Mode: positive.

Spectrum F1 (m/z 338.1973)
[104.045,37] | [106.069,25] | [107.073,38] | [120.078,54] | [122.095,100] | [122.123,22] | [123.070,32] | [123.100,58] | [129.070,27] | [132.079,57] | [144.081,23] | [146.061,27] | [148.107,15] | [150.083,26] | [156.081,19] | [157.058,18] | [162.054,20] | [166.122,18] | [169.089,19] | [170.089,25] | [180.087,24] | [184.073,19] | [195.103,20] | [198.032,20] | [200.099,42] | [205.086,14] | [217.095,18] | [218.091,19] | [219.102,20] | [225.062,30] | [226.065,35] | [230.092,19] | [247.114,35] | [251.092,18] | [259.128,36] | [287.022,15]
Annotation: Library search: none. No confident formula. Fragments with one fitting formula: 166.122 C10H16NO+, 129.070 C10H9+. Eluted at 27.1 min.

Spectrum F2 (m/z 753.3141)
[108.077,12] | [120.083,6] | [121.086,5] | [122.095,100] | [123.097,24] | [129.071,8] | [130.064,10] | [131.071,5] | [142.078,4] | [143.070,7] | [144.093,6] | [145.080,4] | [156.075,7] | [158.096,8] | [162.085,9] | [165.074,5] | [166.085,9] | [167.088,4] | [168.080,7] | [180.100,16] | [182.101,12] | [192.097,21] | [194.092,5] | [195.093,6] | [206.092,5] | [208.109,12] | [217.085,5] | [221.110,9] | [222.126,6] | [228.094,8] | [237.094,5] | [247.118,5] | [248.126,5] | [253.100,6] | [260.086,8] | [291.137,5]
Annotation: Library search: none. No confident formula. Fragments with one fitting formula: 158.096 C11H12N+, 143.070 C7H11O3+, 130.064 C9H8N+. Eluted at 24.6 min.

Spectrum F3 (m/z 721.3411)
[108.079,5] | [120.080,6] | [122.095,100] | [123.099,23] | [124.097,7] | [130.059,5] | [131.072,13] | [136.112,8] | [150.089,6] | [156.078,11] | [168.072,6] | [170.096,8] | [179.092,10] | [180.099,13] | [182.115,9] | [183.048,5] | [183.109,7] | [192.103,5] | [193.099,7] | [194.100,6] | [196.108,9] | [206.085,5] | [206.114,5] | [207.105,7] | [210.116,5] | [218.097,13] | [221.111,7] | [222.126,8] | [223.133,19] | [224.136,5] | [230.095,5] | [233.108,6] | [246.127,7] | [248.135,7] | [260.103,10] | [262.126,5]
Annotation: Ion formula probably C42H49N4O5S+. A better scan would help confirm this. Eluted at 25.5 min.

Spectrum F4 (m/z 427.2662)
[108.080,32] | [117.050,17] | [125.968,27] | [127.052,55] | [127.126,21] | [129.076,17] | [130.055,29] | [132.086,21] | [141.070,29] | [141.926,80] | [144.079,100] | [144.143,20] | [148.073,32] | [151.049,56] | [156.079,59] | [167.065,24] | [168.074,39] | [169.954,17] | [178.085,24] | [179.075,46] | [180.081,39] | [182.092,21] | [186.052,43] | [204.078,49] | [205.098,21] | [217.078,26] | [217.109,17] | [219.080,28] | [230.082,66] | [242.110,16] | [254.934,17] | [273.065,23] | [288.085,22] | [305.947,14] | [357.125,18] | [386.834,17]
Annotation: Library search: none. No confident formula. Fragments with one fitting formula: 141.070 C11H9+, 108.080 C7H10N+. Eluted at 25.9 min.

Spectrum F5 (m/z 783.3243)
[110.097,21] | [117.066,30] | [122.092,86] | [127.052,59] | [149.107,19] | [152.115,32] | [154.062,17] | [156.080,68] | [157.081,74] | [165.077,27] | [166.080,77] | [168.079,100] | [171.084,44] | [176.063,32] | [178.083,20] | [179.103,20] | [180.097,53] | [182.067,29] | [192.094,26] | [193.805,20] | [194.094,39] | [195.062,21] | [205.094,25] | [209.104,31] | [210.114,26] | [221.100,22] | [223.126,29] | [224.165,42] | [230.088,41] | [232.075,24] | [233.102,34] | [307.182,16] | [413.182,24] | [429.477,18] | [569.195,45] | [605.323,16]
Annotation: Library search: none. No confident formula. Fragments with one fitting formula: 156.080 C11H10N+, 110.097 C7H12N+. Eluted at 26.6 min.

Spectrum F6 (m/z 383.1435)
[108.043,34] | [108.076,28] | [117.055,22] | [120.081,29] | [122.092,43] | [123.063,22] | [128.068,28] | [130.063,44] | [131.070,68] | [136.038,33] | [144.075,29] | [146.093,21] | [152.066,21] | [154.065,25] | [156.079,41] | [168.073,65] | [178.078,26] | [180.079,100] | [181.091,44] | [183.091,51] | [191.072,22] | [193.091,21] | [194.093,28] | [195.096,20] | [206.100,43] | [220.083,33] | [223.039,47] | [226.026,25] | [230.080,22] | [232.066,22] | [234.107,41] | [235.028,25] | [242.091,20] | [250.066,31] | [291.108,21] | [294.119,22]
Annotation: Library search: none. No confident formula. Fragments with one fitting formula: 131.070 C6H11O3+. Eluted at 26.4 min.

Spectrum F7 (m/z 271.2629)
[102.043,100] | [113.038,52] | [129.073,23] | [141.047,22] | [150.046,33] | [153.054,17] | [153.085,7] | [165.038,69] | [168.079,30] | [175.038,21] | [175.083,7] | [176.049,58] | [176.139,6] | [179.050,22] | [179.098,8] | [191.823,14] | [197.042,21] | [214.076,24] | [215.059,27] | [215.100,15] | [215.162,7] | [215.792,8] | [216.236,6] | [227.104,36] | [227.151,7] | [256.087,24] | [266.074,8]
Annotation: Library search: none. No confident formula. Eluted at 25.1 min.

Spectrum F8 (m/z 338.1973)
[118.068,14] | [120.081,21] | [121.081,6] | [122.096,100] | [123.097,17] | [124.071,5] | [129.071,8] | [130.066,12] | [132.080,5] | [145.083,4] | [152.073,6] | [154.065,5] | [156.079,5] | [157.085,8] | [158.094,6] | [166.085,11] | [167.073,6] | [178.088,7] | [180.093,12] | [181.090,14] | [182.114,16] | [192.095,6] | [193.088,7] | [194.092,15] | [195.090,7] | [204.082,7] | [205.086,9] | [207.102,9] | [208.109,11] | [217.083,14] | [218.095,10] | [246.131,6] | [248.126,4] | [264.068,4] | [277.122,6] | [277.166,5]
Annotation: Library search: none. Formula candidates: C18H28NO5+ 0.09. Fragments with one fitting formula: 157.085 C8H13O3+, 122.096 C8H12N+. Eluted at 26.3 min.

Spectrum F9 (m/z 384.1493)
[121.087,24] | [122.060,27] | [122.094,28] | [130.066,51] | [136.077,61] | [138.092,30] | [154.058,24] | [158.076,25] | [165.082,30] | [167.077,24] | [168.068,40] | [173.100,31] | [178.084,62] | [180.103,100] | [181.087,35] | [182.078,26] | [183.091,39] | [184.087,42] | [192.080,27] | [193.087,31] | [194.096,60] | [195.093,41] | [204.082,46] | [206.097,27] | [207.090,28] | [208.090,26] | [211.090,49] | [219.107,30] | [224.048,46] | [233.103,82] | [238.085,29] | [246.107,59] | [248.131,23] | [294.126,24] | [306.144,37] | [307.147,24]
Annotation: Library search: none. No confident formula. Fragments with one fitting formula: 122.060 C7H8NO+. Eluted at 25.6 min.

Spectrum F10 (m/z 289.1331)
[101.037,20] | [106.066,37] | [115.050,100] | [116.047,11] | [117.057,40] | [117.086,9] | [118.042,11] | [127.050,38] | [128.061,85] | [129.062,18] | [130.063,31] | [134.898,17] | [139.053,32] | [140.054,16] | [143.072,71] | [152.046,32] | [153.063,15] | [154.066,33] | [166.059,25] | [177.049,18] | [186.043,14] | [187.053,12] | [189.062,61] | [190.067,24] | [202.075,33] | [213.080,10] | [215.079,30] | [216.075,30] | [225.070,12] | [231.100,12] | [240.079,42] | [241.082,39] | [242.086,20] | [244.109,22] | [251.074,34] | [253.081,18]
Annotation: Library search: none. No confident formula. Fragments with one fitting formula: 127.050 C5H7N2O2+, 115.050 C4H7N2O2+. Eluted at 27.6 min.

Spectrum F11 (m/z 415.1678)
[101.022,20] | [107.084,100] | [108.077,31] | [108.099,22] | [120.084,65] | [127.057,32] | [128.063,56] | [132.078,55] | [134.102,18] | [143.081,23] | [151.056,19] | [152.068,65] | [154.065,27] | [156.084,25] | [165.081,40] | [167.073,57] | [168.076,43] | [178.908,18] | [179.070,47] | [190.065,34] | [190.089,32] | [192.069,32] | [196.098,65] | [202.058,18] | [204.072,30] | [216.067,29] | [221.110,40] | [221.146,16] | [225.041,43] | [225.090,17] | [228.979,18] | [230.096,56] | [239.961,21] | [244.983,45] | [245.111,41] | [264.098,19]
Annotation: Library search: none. No confident formula. Fragments with one fitting formula: 168.076 C7H10N3O2+, 154.065 C11H8N+, 143.081 C6H11N2O2+. Eluted at 27.7 min.

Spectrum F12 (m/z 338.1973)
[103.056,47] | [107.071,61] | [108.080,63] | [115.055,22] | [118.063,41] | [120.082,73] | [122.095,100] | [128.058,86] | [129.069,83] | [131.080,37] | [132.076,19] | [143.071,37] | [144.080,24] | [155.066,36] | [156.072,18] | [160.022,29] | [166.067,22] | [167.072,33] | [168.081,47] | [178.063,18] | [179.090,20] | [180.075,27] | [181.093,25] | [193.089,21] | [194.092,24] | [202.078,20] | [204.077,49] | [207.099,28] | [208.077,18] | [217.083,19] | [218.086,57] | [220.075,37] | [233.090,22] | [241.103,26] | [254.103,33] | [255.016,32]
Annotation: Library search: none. No confident formula. Fragments with one fitting formula: 144.080 C10H10N+, 108.080 C7H10N+. Eluted at 24.9 min.

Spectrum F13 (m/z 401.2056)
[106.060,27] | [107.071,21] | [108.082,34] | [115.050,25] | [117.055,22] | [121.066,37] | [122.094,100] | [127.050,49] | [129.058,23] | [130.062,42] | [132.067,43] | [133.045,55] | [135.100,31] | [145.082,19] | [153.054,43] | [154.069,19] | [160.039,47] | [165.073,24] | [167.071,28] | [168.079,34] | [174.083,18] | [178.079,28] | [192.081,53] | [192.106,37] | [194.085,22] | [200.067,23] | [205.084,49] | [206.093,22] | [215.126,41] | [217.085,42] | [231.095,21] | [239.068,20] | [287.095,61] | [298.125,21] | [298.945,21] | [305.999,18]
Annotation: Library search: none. No confident formula. Fragments with one fitting formula: 153.054 C8H9O3+, 127.050 C5H7N2O2+, 115.050 C4H7N2O2+. Eluted at 24.5 min.

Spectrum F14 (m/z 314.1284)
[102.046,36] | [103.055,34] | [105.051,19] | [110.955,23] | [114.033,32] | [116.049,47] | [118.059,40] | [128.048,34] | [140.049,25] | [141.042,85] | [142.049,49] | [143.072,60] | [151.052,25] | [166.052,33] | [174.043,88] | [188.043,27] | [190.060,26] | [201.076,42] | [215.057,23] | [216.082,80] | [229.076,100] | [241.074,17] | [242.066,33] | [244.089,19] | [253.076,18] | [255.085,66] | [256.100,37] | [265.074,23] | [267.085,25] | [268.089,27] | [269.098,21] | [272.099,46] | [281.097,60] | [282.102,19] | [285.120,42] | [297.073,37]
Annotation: The ion is C20H16N3O+. A better scan would help confirm this. Much of the strong signal is not assigned to this ion. Eluted at 26.2 min.

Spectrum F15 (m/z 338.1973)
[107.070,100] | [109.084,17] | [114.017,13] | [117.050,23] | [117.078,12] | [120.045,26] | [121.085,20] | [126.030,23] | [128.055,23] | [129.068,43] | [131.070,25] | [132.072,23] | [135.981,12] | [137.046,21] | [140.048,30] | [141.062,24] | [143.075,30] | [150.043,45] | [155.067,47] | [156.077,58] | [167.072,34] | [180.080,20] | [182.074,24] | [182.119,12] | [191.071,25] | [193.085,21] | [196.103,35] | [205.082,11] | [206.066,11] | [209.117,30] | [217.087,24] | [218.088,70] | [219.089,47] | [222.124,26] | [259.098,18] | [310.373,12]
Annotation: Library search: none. No confident formula. Fragments with one fitting formula: 131.070 C6H11O3+, 107.070 C4H11O3+. Eluted at 27.9 min.

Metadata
Organism or sample type: Mostuea brunonis
Mass spectrometer: Agilent 6530 QTOF
Preparation in this study: Stem alkaloid extract analysed on an Agilent 6530 QTOF.
Run details: extract: alkaloid extract; method: Agilent 6530 QTOF; material: stem
Project: Mostuea brunonis stem alkaloid extract
